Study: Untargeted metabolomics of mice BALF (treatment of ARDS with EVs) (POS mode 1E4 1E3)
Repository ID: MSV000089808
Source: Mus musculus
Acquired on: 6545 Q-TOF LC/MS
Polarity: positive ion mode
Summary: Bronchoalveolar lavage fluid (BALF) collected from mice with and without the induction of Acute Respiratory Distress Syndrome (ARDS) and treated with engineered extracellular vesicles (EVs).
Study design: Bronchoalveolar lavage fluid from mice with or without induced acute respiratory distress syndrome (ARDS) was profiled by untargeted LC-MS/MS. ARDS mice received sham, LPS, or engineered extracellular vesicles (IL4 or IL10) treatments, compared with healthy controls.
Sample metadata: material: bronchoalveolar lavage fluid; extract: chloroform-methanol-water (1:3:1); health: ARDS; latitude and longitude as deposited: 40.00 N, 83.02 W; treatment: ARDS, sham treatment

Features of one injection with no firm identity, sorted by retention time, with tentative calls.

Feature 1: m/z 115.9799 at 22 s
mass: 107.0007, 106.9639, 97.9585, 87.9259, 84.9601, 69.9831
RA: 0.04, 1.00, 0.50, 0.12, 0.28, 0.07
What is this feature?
Likely inorganic or metal-containing ion. Estimated probability 0.80.

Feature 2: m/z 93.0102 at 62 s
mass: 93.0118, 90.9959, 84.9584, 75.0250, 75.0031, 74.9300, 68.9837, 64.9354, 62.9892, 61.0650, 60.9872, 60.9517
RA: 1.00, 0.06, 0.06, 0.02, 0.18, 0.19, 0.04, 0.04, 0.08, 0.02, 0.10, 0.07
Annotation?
Ion formula probably C3H6ClO+.

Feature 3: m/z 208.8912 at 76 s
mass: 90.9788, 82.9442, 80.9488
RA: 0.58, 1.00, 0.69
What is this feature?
Likely inorganic or metal-containing ion. Estimated probability 0.80.

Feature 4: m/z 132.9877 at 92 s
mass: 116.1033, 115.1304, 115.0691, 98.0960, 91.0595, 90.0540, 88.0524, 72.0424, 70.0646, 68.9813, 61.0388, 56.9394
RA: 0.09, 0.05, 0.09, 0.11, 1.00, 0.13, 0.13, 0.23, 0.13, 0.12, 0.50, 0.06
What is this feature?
Formula: undetermined. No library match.

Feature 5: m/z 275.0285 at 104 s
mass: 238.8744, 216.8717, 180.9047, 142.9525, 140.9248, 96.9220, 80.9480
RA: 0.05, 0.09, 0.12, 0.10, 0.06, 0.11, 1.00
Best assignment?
Likely inorganic or metal-containing ion. Estimated probability 0.80.

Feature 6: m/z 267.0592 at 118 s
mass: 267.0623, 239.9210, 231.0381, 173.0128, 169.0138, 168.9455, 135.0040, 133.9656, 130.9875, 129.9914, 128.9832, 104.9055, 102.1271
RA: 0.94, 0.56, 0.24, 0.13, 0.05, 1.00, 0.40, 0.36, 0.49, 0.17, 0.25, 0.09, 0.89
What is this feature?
Mass differences fit 2 H2O to 231.0381. Formula: undetermined. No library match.

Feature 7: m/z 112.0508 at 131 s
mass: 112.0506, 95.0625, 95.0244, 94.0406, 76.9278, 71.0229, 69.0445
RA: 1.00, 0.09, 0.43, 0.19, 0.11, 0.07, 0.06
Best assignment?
Likely Cytosine, N=c1ccnc(O)[nH]1 (C4H5N3O, [M+H]+). Class: Diazines. Estimated probability 0.86.
Ranked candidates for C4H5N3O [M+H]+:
  Cytosine, N=c1ccnc(O)[nH]1: 0.86
  other: 0.14
Fragment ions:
  69.0445 C3H5N2+ (HNCO lost)
  71.0229 C2H3N2O+ (C2H3N lost)
  94.0406 C4H4N3+ (H2O lost)
  95.0244 C4H3N2O+ (NH3 lost)
  112.0506 precursor

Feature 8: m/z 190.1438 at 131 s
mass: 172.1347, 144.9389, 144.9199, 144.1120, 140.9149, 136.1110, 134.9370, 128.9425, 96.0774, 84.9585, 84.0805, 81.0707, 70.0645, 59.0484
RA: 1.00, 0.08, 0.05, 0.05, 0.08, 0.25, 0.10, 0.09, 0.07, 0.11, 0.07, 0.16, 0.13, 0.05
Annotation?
C9H20NO3+; most likely C9H19NO3 as [M+H]+. No structure assigned. Estimated probability 0.84.
Fragment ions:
  59.0484 C3H7O+ (C6H13NO2 lost)
  70.0645 C4H8N+ (C5H12O3 lost)
  81.0707 C6H9+ (C3H11NO3 lost)
  84.0805 C5H10N+ (C4H10O3 lost)
  172.1347 C9H18NO2+ (H2O lost)

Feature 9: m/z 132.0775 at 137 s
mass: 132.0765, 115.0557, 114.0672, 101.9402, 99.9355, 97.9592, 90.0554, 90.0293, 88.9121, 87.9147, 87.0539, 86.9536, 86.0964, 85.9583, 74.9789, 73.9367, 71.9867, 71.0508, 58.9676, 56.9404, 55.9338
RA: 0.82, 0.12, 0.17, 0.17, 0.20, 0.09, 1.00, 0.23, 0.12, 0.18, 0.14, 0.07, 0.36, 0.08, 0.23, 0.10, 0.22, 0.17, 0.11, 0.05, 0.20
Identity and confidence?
[M+H]+ of C4H9N3O2; best candidate, uncertain: Creatine, CN(CC(=O)O)C(=N)N.

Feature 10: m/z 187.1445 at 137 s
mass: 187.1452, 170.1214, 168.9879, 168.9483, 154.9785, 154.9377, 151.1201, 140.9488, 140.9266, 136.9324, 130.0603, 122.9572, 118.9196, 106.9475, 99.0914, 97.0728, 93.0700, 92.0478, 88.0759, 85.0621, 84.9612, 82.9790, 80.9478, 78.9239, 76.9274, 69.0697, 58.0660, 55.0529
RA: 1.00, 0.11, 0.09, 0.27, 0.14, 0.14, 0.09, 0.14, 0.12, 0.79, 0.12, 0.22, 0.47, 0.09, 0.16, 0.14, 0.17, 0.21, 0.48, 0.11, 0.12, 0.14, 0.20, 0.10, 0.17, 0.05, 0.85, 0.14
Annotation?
C9H19N2O2+; most likely C9H18N2O2 as [M+H]+. No structure assigned. Some main peaks are unassigned, so the spectrum may be mixed.

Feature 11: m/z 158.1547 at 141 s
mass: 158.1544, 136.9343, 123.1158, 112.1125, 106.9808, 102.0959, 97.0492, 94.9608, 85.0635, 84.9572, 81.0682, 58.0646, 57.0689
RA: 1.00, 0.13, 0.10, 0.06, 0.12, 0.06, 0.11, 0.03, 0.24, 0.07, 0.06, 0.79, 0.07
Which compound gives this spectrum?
C9H20NO+; most likely C9H19NO as [M+H]+. No structure assigned. This scan alone may not settle the call. Estimated probability 0.90.
Ranked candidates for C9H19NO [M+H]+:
  2,2,6,6-Tetramethyl-4-piperidinol, CC1(C)CC(O)CC(C)(C)N1: 0.37
  other: 0.63
Fragment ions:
  57.0689 C4H9+ (C5H11NO lost)
  58.0646 C3H8N+ (C6H12O lost)
  112.1125 C7H14N+ (C2H6O lost)
  158.1544 precursor

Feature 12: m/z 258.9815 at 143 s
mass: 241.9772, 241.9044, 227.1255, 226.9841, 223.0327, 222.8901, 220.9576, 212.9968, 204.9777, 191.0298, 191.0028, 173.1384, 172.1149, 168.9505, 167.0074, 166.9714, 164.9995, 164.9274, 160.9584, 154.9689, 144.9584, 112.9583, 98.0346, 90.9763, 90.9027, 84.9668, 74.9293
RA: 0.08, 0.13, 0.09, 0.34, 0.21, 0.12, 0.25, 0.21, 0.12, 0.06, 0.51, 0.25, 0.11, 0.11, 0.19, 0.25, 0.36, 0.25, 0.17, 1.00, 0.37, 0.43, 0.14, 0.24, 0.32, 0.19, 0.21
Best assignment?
Likely inorganic or metal-containing ion. This scan alone may not settle the call. Estimated probability 0.67.

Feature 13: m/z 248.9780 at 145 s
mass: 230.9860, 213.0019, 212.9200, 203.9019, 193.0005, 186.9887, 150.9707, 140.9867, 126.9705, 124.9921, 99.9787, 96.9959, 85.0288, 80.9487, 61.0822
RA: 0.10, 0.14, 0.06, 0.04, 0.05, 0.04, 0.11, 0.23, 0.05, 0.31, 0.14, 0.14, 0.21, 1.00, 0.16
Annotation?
Mass differences fit HCl to 213.0019. Formula: undetermined. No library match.

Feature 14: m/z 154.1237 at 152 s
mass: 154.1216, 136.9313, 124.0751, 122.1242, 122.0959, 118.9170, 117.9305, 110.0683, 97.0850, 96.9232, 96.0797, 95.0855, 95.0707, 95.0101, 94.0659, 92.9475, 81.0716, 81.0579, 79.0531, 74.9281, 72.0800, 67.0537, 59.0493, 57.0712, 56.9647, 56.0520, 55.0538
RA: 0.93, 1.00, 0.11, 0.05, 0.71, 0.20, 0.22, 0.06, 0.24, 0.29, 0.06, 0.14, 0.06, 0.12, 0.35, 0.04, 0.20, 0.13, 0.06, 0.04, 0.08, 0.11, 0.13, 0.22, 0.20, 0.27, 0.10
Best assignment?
Formula: undetermined. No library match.

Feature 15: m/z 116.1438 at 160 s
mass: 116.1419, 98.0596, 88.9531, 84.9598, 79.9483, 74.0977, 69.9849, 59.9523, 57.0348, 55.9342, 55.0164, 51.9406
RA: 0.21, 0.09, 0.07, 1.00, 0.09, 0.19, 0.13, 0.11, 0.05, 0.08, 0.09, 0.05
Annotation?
C7H18N+; most likely C7H17N as [M+H]+. No structure assigned. Some main peaks are unassigned, so the spectrum may be mixed.

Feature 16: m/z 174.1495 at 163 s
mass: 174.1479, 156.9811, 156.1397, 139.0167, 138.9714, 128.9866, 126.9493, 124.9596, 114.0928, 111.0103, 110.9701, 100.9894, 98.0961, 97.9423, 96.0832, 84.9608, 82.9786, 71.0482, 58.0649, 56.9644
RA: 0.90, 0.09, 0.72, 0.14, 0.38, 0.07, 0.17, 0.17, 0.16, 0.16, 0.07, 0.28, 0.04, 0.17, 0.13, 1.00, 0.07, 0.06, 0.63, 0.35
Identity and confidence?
C9H20NO2+; most likely C9H19NO2 as [M+H]+. No structure assigned. Some main peaks are unassigned, so the spectrum may be mixed.

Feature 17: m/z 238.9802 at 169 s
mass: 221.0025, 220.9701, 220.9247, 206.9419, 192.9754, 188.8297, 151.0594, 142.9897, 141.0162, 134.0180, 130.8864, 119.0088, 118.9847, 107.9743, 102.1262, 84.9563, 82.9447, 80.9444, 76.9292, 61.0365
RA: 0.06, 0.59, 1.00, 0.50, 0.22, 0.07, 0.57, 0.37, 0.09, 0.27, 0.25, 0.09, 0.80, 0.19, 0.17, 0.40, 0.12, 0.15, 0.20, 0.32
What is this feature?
Mass differences fit H2O to 220.9701, CH2O2 to 192.9754. Formula: undetermined. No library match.

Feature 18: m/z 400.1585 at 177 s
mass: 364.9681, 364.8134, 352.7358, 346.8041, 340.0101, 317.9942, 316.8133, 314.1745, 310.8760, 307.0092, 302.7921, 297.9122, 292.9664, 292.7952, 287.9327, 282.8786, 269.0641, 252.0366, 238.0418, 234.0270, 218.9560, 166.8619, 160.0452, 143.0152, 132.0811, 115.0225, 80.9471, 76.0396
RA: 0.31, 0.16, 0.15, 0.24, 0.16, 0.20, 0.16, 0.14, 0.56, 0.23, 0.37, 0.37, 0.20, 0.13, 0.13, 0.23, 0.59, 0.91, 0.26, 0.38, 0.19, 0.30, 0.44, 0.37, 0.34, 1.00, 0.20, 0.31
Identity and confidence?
Formula: undetermined. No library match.

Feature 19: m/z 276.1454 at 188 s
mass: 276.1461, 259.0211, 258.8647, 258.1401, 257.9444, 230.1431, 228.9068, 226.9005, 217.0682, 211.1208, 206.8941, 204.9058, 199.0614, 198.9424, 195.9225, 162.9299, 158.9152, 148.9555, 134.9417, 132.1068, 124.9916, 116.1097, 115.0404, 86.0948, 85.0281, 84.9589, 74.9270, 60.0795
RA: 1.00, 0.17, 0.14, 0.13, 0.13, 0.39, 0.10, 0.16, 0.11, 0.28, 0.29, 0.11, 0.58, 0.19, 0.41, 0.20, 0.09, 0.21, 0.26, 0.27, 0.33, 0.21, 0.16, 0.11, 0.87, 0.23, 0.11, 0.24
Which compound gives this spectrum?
Ion formula probably C12H22NO6+. Some main peaks are unassigned, so the spectrum may be mixed.
